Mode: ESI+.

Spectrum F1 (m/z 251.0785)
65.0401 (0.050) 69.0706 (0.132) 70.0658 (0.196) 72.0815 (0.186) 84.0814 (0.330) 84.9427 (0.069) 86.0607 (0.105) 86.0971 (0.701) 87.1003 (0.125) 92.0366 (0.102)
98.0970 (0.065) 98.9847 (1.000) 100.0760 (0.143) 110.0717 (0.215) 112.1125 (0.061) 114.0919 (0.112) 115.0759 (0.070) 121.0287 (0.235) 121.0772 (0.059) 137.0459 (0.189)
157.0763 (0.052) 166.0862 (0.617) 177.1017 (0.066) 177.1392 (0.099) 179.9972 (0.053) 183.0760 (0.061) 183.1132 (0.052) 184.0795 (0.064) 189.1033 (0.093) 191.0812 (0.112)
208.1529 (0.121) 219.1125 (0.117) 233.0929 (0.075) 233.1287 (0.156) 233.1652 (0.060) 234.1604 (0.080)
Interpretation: Small ions: 157.0763 C10H9N2+, 137.0459 C5H5N4O+, 115.0759 C6H11O2+, 114.0919 C6H12NO+, 112.1125 C7H14N+, 110.0717 C5H8N3+, 100.0760 C5H10NO+, 98.0970 C6H12N+, 86.0971 C5H12N+, 86.0607 C4H8NO+, 84.0814 C5H10N+, 72.0815 C4H10N+, 70.0658 C4H8N+, 69.0706 C5H9+. Commonly read as 110.0717 (histidine immonium), 86.0971 (leucine or isoleucine immonium), 84.0814 (lysine or pipecolate immonium), though other structures fit. No confident formula. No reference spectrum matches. It comes off at 5.1 min.

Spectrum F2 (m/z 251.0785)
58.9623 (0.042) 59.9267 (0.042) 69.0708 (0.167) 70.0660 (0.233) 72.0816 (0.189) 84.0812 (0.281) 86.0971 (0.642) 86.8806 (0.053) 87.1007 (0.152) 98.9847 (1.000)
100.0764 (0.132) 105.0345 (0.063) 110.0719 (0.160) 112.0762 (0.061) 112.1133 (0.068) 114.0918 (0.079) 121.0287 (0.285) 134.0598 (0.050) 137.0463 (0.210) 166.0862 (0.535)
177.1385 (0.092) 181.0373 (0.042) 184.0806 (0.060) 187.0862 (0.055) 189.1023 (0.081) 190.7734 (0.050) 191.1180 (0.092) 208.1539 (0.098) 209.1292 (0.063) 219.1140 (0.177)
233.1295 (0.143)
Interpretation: Small ions: 137.0463 C5H5N4O+, 114.0918 C6H12NO+, 112.0762 C6H10NO+, 110.0719 C5H8N3+, 100.0764 C5H10NO+, 86.0971 C5H12N+, 84.0812 C5H10N+, 72.0816 C4H10N+, 70.0660 C4H8N+. Commonly read as 110.0719 (histidine immonium), 86.0971 (leucine or isoleucine immonium), 84.0812 (lysine or pipecolate immonium), though other structures fit. No confident formula. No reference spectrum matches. It comes off at 5.1 min.

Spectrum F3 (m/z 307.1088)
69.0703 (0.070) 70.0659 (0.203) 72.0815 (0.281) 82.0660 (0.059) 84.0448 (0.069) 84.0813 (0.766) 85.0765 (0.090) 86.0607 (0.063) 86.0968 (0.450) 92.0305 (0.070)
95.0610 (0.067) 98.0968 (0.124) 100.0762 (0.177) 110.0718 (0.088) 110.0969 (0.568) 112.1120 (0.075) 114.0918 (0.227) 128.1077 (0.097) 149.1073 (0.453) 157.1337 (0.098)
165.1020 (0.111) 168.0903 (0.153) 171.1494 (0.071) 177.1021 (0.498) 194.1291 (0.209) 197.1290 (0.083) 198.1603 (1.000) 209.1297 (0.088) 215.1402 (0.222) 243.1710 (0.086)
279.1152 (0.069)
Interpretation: Small ions: 171.1494 C9H19N2O+, 157.1337 C8H17N2O+, 149.1073 C9H13N2+, 128.1077 C7H14NO+, 114.0918 C6H12NO+, 112.1120 C7H14N+, 110.0969 C7H12N+, 110.0718 C5H8N3+, 100.0762 C5H10NO+, 98.0968 C6H12N+, 95.0610 C5H7N2+, 86.0968 C5H12N+, 86.0607 C4H8NO+, 85.0765 C4H9N2+, 84.0813 C5H10N+, 84.0448 C4H6NO+, 82.0660 C5H8N+, 72.0815 C4H10N+, 70.0659 C4H8N+, 69.0703 C5H9+. Commonly read as 86.0968 (leucine or isoleucine immonium), 84.0813 (lysine or pipecolate immonium), 70.0659 (proline immonium), though other structures fit. No confident formula. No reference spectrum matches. It comes off at 5.1 min.

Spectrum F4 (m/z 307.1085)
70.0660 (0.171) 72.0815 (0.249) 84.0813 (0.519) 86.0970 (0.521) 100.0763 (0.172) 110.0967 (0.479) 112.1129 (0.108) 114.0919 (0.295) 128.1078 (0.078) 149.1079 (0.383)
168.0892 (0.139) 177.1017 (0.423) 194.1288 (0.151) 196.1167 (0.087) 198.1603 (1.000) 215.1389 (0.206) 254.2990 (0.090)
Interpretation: Small ions: 149.1079 C9H13N2+, 128.1078 C7H14NO+, 114.0919 C6H12NO+, 112.1129 C7H14N+, 110.0967 C7H12N+, 100.0763 C5H10NO+, 86.0970 C5H12N+, 84.0813 C5H10N+, 72.0815 C4H10N+. Commonly read as 86.0970 (leucine or isoleucine immonium), 84.0813 (lysine or pipecolate immonium), though other structures fit. No confident formula. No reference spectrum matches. It comes off at 5.1 min.

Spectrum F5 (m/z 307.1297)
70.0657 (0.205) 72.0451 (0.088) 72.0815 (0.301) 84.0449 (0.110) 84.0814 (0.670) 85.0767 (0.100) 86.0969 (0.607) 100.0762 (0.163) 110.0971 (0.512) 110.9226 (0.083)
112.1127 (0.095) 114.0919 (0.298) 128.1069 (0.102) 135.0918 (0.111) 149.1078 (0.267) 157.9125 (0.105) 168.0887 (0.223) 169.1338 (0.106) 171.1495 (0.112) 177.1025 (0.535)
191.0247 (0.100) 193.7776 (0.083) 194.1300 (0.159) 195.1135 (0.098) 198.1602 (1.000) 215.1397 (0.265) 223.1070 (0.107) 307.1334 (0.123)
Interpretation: Small ions: 169.1338 C9H17N2O+, 168.0887 C6H10N5O+, 149.1078 C9H13N2+, 135.0918 C8H11N2+, 114.0919 C6H12NO+, 112.1127 C7H14N+, 110.0971 C7H12N+, 100.0762 C5H10NO+, 86.0969 C5H12N+, 85.0767 C4H9N2+, 84.0814 C5H10N+, 84.0449 C4H6NO+, 72.0815 C4H10N+, 72.0451 C3H6NO+, 70.0657 C4H8N+. Commonly read as 86.0969 (leucine or isoleucine immonium), 84.0814 (lysine or pipecolate immonium), 70.0657 (proline immonium), though other structures fit. No confident formula. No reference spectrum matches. It comes off at 5.1 min.

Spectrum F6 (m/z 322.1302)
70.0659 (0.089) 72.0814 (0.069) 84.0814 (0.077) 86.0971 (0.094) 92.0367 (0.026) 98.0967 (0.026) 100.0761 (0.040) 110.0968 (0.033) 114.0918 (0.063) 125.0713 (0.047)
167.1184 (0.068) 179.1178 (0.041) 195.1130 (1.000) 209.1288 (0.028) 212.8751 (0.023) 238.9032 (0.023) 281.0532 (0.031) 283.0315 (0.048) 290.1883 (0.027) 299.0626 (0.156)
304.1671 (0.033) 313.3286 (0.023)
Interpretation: Small ions: 167.1184 C9H15N2O+, 114.0918 C6H12NO+, 86.0971 C5H12N+, 84.0814 C5H10N+, 72.0814 C4H10N+, 70.0659 C4H8N+. No confident formula. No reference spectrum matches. It comes off at 5.1 min.

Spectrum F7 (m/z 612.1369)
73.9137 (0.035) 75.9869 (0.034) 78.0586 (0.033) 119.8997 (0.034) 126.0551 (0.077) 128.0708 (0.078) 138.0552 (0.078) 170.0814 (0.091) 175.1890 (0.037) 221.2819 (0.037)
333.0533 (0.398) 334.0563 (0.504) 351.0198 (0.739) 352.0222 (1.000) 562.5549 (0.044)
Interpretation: Small ions: 170.0814 C8H12NO3+, 138.0552 C7H8NO2+, 128.0708 C6H10NO2+, 126.0551 C6H8NO2+. No confident formula. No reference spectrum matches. It comes off at 5.2 min.

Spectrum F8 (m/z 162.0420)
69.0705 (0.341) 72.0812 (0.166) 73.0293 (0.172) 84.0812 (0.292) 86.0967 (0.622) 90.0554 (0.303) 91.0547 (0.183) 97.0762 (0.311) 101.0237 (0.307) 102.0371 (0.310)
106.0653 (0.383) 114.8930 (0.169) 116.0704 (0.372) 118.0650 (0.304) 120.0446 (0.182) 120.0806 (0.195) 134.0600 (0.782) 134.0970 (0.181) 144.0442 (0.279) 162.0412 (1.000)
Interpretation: Small ions: 101.0237 C4H5O3+, 97.0762 C5H9N2+, 90.0554 C3H8NO2+. No confident formula. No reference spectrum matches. It comes off at 5.2 min.

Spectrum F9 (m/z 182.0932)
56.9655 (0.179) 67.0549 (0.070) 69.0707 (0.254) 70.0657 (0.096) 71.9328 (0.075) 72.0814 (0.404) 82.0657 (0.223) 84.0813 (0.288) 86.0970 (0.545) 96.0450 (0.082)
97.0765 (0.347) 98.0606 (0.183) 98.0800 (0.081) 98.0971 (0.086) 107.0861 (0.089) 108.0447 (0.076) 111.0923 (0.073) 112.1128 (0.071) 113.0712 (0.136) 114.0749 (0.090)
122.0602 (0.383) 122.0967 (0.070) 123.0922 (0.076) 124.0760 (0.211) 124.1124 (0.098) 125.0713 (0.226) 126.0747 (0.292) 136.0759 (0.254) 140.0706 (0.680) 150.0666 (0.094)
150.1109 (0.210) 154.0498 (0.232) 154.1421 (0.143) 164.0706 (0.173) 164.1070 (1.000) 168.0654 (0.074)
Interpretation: Small ions: 136.0759 C8H10NO+, 125.0713 C6H9N2O+, 124.0760 C7H10NO+, 123.0922 C7H11N2+, 122.0602 C7H8NO+, 113.0712 C5H9N2O+, 111.0923 C6H11N2+, 108.0447 C6H6NO+, 107.0861 C8H11+, 98.0971 C6H12N+, 98.0606 C5H8NO+, 97.0765 C5H9N2+, 96.0450 C5H6NO+, 86.0970 C5H12N+, 84.0813 C5H10N+, 82.0657 C5H8N+, 72.0814 C4H10N+, 70.0657 C4H8N+, 69.0707 C5H9+, 67.0549 C5H7+. Commonly read as 136.0759 (tyrosine immonium), 86.0970 (leucine or isoleucine immonium), 84.0813 (lysine or pipecolate immonium), though other structures fit. No confident formula. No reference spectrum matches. It comes off at 5.2 min.

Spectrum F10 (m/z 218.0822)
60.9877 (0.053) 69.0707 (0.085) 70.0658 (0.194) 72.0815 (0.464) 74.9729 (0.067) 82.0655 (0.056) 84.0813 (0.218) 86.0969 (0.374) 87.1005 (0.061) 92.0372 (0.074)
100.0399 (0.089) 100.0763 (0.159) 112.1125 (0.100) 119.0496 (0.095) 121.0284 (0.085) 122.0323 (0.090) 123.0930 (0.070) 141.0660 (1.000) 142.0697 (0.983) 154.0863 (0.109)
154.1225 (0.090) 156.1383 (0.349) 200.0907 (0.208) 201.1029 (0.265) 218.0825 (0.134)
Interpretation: Ion formula probably C12H12NO3+. A better scan would help confirm this. Some main peaks are unassigned, so the spectrum may be mixed. It comes off at 5.2 min.

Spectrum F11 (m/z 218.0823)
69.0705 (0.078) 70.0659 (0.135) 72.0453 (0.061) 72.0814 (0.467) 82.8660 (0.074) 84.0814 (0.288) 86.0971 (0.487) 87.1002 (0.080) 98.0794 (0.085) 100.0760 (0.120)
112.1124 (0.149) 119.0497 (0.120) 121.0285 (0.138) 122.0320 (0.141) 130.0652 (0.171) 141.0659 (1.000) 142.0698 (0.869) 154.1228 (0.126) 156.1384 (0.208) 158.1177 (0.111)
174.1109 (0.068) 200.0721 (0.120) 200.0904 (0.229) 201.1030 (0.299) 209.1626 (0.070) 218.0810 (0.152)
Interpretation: Losses from the precursor: H2O to 200.0721. Small ions: 141.0659 C6H9N2O2+, 130.0652 C9H8N+, 70.0659 C4H8N+, 69.0705 C5H9+. Commonly read as 130.0652 (indole methylene), though other structures fit. No confident formula. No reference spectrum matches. It comes off at 5.3 min.

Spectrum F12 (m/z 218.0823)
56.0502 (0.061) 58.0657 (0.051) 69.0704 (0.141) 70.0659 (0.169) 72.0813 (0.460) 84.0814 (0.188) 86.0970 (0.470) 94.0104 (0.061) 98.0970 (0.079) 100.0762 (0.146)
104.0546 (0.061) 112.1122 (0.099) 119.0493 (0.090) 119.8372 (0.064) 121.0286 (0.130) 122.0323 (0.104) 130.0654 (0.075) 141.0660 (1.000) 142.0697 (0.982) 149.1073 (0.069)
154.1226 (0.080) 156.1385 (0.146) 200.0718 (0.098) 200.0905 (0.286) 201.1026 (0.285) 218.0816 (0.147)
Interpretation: Small ions: 141.0660 C6H9N2O2+, 130.0654 C9H8N+, 70.0659 C4H8N+, 69.0704 C5H9+, 56.0502 C3H6N+. Commonly read as 70.0659 (proline immonium), though other structures fit. No confident formula. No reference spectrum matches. It comes off at 5.3 min.

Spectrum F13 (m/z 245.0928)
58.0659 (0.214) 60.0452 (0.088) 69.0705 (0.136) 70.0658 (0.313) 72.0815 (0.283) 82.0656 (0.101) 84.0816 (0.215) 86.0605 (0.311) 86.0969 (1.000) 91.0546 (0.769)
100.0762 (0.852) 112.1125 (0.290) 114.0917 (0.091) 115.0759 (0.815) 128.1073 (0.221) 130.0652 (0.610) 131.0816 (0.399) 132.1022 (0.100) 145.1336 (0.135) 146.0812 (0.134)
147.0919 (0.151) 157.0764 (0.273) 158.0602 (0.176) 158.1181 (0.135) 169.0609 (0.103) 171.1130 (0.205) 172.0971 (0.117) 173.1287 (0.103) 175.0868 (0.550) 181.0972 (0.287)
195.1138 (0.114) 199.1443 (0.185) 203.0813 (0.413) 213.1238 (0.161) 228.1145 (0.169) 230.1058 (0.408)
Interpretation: Small ions: 171.1130 C8H15N2O2+, 157.0764 C10H9N2+, 147.0919 C9H11N2+, 130.0652 C9H8N+, 115.0759 C6H11O2+, 91.0546 C7H7+, 86.0605 C4H8NO+, 82.0656 C5H8N+, 70.0658 C4H8N+, 69.0705 C5H9+, 58.0659 C3H8N+. Commonly read as 130.0652 (indole methylene), 91.0546 (benzyl or tropylium), 70.0658 (proline immonium), though other structures fit. Tentative formulas, best first: C13H13N2O3+, score 0.10. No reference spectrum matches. It comes off at 5.3 min.

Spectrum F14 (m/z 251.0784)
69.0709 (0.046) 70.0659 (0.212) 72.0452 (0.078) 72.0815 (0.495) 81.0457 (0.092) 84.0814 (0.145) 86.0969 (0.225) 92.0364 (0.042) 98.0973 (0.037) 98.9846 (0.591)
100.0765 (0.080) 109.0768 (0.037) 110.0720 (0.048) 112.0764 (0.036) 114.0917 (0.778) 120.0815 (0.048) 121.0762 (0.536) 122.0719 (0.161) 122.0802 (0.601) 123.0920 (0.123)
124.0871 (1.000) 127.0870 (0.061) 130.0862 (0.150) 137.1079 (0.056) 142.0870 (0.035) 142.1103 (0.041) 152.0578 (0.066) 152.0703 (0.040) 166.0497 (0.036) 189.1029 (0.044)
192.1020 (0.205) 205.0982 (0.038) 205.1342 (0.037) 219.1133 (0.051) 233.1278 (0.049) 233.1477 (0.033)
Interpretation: Small ions: 137.1079 C8H13N2+, 127.0870 C6H11N2O+, 124.0871 C6H10N3+, 123.0920 C7H11N2+, 122.0719 C6H8N3+, 121.0762 C7H9N2+, 114.0917 C6H12NO+, 100.0765 C5H10NO+, 86.0969 C5H12N+, 84.0814 C5H10N+, 72.0815 C4H10N+, 72.0452 C3H6NO+, 70.0659 C4H8N+. Commonly read as 86.0969 (leucine or isoleucine immonium), 70.0659 (proline immonium), though other structures fit. No confident formula. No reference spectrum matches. It comes off at 5.3 min.

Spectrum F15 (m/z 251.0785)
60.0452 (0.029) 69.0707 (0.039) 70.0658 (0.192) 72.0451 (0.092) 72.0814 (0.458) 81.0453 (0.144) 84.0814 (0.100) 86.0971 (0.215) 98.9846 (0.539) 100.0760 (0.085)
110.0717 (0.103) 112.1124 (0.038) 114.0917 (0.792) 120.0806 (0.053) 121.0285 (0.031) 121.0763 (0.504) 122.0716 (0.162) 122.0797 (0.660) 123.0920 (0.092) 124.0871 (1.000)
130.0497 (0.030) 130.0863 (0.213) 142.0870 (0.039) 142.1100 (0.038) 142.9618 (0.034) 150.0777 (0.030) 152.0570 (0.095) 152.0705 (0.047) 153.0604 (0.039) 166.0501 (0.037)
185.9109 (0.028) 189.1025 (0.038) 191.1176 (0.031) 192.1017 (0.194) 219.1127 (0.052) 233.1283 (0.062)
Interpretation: Small ions: 130.0863 C6H12NO2+, 124.0871 C6H10N3+, 123.0920 C7H11N2+, 122.0716 C6H8N3+, 121.0763 C7H9N2+, 120.0806 C8H10N+, 114.0917 C6H12NO+, 110.0717 C5H8N3+, 100.0760 C5H10NO+, 86.0971 C5H12N+, 84.0814 C5H10N+, 81.0453 C4H5N2+, 72.0814 C4H10N+, 72.0451 C3H6NO+, 70.0658 C4H8N+. Commonly read as 86.0971 (leucine or isoleucine immonium), 70.0658 (proline immonium), though other structures fit. No confident formula. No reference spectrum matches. It comes off at 5.3 min.

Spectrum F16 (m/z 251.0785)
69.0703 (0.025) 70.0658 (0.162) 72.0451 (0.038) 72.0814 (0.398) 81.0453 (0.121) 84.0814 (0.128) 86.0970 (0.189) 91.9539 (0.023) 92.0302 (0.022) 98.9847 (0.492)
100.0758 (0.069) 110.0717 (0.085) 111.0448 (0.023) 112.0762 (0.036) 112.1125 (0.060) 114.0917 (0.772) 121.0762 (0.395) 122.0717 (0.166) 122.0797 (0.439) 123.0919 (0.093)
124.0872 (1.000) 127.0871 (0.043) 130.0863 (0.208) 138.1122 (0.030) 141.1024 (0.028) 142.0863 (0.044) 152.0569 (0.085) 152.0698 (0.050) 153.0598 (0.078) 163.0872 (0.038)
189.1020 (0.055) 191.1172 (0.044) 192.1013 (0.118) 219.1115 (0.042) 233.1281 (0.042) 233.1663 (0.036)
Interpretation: Small ions: 130.0863 C6H12NO2+, 124.0872 C6H10N3+, 123.0919 C7H11N2+, 122.0717 C6H8N3+, 121.0762 C7H9N2+, 114.0917 C6H12NO+, 112.1125 C7H14N+, 110.0717 C5H8N3+, 100.0758 C5H10NO+, 86.0970 C5H12N+, 84.0814 C5H10N+, 81.0453 C4H5N2+, 72.0814 C4H10N+, 70.0658 C4H8N+. Commonly read as 86.0970 (leucine or isoleucine immonium), 70.0658 (proline immonium), though other structures fit. No confident formula. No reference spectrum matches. It comes off at 5.3 min.

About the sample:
Organism or sample type: Caenorhabditis elegans
MS platform: Q Exactive HF
Method: MS2 acquisition: prm
Material: spent medium (exo-metabolome)
Genotype: wild type (N2)
Project: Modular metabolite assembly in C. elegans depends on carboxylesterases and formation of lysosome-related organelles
